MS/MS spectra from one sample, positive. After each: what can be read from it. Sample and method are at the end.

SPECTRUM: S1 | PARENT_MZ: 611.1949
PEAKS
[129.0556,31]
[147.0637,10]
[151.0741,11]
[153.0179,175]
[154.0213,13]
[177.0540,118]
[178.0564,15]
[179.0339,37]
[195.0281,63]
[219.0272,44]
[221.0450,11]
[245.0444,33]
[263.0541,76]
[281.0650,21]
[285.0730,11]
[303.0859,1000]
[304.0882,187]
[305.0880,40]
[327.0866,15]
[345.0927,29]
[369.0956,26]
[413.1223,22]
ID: [M+H]+ of C28H34O15; a weak lead is Hesperidin, COc1ccc(C2CC(=O)c3c(O)cc(OC4OC(COC5OC(C)C(O)C(O)C5O)C(O)C(O)C4O)cc3O2)cc1O or something close to it. Class: Flavonoids. Eluted at 4.5 min.
Chance of each structure for C28H34O15 [M+H]+: Hesperidin, COc1ccc(C2CC(=O)c3c(O)cc(OC4OC(COC5OC(C)C(O)C(O)C5O)C(O)C(O)C4O)cc3O2)cc1O, p=0.52; Neohesperidin, COc1ccc(C2CC(=O)c3c(O)cc(OC4OC(CO)C(O)C(O)C4OC4OC(C)C(O)C(O)C4O)cc3O2)cc1O, p=0.15; other, p=0.33

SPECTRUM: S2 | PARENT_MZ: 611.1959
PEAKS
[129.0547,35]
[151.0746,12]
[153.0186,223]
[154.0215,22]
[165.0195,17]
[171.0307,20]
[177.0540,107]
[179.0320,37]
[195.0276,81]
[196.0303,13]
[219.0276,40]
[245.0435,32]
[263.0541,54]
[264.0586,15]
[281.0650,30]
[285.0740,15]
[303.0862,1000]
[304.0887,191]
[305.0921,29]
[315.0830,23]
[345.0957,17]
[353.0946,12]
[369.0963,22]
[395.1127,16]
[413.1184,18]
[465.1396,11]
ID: [M+H]+ of C28H34O15; a weak lead is Hesperidin, COc1ccc(C2CC(=O)c3c(O)cc(OC4OC(COC5OC(C)C(O)C(O)C5O)C(O)C(O)C4O)cc3O2)cc1O or something close to it. Eluted at 4.5 min.
Chance of each structure for C28H34O15 [M+H]+: Hesperidin, COc1ccc(C2CC(=O)c3c(O)cc(OC4OC(COC5OC(C)C(O)C(O)C5O)C(O)C(O)C4O)cc3O2)cc1O, p=0.52; Neohesperidin, COc1ccc(C2CC(=O)c3c(O)cc(OC4OC(CO)C(O)C(O)C4OC4OC(C)C(O)C(O)C4O)cc3O2)cc1O, p=0.15; other, p=0.33

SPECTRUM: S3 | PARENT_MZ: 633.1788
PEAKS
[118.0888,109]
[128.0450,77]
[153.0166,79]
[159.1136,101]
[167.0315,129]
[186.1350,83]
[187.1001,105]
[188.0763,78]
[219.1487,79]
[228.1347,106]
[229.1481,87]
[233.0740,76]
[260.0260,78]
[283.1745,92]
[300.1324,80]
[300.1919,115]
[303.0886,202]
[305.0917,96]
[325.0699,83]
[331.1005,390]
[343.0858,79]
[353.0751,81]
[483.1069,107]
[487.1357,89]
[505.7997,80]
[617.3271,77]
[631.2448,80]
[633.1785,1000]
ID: [M+Na]+ of C28H34O15; a weak lead is Hesperidin, COc1ccc(C2CC(=O)c3c(O)cc(OC4OC(COC5OC(C)C(O)C(O)C5O)C(O)C(O)C4O)cc3O2)cc1O or something close to it. Eluted at 4.5 min.

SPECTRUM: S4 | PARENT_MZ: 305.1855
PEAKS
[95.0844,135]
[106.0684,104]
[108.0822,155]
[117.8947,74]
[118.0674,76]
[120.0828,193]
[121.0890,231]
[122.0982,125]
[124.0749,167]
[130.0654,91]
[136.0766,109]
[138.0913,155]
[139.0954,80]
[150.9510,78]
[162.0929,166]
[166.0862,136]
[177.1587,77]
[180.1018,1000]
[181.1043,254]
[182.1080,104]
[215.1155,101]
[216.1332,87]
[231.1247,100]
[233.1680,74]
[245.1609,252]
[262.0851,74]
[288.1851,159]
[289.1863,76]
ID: C17H25N2O3+; most likely C17H24N2O3 as [M+H]+. No structure assigned. This scan alone may not settle the call. Eluted at 4.6 min.

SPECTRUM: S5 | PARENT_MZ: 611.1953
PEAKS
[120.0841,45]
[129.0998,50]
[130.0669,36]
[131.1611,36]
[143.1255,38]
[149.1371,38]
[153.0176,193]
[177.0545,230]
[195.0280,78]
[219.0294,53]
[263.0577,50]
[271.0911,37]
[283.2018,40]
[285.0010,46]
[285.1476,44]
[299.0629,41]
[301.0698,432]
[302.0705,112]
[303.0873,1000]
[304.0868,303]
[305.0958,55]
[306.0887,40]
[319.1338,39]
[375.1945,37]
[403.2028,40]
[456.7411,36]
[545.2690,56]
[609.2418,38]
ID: Likely Hesperidin, COc1ccc(C2CC(=O)c3c(O)cc(OC4OC(COC5OC(C)C(O)C(O)C5O)C(O)C(O)C4O)cc3O2)cc1O or a close isomer (C28H34O15, [M+H]+). Class: Flavonoids. Eluted at 4.6 min.
Chance of each structure for C28H34O15 [M+H]+: Hesperidin, COc1ccc(C2CC(=O)c3c(O)cc(OC4OC(COC5OC(C)C(O)C(O)C5O)C(O)C(O)C4O)cc3O2)cc1O, p=0.39; Neohesperidin, COc1ccc(C2CC(=O)c3c(O)cc(OC4OC(CO)C(O)C(O)C4OC4OC(C)C(O)C(O)C4O)cc3O2)cc1O, p=0.11; other, p=0.50

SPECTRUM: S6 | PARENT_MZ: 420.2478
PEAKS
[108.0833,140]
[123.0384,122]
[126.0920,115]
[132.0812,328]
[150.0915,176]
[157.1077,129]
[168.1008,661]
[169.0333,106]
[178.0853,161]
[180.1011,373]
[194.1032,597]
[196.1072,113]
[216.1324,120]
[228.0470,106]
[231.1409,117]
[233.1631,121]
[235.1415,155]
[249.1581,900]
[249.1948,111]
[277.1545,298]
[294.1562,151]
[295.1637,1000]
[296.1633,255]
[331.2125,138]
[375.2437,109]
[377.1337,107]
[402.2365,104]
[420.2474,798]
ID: Ion formula probably C22H34N3O5+. Eluted at 4.7 min.

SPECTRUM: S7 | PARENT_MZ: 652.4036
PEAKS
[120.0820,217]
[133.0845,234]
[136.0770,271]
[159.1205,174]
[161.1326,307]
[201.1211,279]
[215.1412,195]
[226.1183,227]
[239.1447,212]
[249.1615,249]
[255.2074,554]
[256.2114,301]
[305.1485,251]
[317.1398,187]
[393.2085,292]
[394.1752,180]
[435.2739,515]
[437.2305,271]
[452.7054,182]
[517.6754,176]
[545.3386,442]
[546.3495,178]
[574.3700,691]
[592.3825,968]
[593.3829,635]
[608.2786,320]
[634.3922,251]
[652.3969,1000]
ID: Losses from the precursor: H2O to 634.3922, C2H4O2 to 592.3825. Eluted at 4.8 min.

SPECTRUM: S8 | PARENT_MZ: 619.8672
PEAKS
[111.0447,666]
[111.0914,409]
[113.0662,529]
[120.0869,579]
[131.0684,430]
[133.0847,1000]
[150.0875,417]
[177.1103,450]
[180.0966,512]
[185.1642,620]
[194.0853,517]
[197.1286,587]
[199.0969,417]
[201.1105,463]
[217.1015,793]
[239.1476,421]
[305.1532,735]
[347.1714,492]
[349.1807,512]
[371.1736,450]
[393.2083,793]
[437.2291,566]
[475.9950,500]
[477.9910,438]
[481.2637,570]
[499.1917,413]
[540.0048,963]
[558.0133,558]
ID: Reads as inorganic or metal-containing ion. This scan alone may not settle the call. Eluted at 4.9 min.

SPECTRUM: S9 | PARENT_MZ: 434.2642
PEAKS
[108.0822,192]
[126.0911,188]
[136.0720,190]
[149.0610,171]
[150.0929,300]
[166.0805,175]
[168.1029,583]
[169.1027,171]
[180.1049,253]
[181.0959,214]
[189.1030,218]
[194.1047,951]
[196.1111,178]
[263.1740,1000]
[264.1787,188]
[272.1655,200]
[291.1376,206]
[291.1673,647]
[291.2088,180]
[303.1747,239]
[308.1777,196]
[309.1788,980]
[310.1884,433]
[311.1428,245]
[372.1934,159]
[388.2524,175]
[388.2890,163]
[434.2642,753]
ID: Ion formula C23H36N3O5+; adduct and structure open. This scan alone may not settle the call. Eluted at 5.0 min.

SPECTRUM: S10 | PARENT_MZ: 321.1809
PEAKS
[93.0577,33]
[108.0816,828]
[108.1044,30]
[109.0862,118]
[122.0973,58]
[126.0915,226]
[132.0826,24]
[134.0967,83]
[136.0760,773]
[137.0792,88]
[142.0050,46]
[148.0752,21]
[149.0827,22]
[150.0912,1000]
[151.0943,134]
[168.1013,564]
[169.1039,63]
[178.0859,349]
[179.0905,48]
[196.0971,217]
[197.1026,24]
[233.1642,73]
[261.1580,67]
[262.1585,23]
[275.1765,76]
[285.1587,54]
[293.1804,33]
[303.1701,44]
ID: C17H25N2O4+; most likely C17H24N2O4 as [M+H]+. No structure assigned. Eluted at 5.1 min.

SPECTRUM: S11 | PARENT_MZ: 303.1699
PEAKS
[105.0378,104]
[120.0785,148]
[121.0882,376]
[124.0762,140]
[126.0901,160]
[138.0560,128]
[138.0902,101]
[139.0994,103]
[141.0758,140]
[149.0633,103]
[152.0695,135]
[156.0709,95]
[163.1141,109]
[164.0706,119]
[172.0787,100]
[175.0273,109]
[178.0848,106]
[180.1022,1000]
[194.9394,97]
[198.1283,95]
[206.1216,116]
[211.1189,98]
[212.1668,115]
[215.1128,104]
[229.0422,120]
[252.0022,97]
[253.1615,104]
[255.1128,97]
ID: C17H23N2O3+; most likely C17H22N2O3 as [M+H]+. No structure assigned. This scan alone may not settle the call. Eluted at 5.1 min.

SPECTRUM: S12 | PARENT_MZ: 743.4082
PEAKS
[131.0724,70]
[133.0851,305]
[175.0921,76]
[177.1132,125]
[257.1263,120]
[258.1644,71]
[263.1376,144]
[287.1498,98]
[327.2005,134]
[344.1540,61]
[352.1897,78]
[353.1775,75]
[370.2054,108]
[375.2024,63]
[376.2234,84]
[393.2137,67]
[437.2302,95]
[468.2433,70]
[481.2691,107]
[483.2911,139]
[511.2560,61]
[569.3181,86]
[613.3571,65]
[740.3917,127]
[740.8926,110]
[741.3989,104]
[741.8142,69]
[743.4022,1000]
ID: No confident match or formula. Eluted at 5.1 min.

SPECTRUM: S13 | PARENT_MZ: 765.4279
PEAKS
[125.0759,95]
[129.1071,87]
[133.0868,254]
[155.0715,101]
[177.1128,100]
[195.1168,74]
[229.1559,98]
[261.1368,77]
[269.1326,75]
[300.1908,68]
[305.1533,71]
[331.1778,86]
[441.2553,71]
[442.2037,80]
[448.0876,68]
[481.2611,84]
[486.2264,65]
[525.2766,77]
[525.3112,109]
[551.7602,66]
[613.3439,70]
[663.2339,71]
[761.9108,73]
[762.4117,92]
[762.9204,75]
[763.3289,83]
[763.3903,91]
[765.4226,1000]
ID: Ion formula probably C37H65O16+. This scan alone may not settle the call. Eluted at 5.2 min.

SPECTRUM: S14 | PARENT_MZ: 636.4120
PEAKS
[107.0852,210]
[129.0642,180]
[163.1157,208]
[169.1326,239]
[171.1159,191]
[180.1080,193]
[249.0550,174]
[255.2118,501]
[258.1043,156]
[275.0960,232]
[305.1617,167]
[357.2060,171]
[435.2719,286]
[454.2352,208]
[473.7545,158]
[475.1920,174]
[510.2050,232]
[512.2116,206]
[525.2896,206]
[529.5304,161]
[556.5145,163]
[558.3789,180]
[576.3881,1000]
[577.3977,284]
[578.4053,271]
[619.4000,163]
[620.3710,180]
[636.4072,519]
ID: C35H58NO9+; most likely C35H57NO9 as [M+H]+. No structure assigned. Class: Steroids and steroid derivatives. This scan alone may not settle the call. Eluted at 5.3 min.
Chance of each structure for C35H57NO9 [M+H]+: CC(=O)OC1CC(C)CNC12OC1CC3C4CCC5CC(OC6OC(CO)C(O)C(O)C6O)CCC5(C)C4CCC3(C)C1C2C (in silico), p=0.15; other, p=0.85

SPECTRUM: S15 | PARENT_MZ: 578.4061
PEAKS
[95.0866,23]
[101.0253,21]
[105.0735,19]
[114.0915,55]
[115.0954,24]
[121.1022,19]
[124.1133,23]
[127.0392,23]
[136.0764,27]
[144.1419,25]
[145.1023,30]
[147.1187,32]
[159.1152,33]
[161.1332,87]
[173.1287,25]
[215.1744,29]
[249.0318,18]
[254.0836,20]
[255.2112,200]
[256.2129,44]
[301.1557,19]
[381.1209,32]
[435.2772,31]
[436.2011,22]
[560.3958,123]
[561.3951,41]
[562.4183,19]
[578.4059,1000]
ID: C33H56NO7+; most likely C33H55NO7 as [M+H]+. No structure assigned. Eluted at 5.3 min.
Chance of each structure for C33H55NO7 [M+H]+: CC1CCC2(NC1)OC1CC3C4CCC5CC(OC6OC(CO)C(O)C(O)C6O)CCC5(C)C4CCC3(C)C1C2C, p=0.39; Capsicastrine, CC1CCC(C(C)C2C(O)CC3C4CC=C5CC(OC6OC(CO)C(O)C(O)C6O)CCC5(C)C4CCC32C)NC1, p=0.14; other, p=0.47

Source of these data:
Source: Homo sapiens
Acquired on: maXis
Study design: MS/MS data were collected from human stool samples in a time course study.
Material: stool
Method: maXis instrument, MS/MS
Title: Human Stool Study from Human Stool
Tags: Human, Time Course, Stool
